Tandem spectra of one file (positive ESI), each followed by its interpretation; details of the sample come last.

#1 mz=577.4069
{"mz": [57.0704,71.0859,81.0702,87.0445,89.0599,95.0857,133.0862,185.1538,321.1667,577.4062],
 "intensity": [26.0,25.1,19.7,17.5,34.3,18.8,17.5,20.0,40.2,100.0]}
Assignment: Ion formula probably C32H58NaO7+. Eluted at 334 s.
Fragment ions: 577.4062 = precursor; 321.1667 = C16H26NaO5+; 185.1538 = C11H21O2+; 95.0857 = C7H11+; 87.0445 = C4H7O2+; 81.0702 = C6H9+; 71.0859 = C5H11+; 57.0704 = C4H9+

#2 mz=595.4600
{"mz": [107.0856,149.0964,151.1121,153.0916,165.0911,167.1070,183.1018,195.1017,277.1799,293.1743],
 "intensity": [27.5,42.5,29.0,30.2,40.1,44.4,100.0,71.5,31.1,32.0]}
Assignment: Tentative formulas, best first: C35H63O7+, score 0.22. Low-mass fragments fit 107.0856 C8H11+. Eluted at 356 s.

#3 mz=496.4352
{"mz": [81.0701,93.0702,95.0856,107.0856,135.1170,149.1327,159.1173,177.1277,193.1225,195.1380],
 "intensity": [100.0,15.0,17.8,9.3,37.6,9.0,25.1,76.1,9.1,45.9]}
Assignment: Ion formula probably C30H58NO4+. Eluted at 363 s.
Fragment ions: 195.1380 = C12H19O2+; 193.1225 = C12H17O2+; 177.1277 = C12H17O+; 159.1173 = C12H15+; 149.1327 = C11H17+; 135.1170 = C10H15+; 107.0856 = C8H11+; 95.0856 = C7H11+; 93.0702 = C7H9+; 81.0701 = C6H9+

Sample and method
Source: Homo sapiens
Instrument: Q Exactive
Study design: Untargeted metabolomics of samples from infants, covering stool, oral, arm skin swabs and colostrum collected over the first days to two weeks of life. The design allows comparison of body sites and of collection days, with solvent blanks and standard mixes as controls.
Time: day 3
Extract: ethanol-water (9:1)
Material: colostrum
Method: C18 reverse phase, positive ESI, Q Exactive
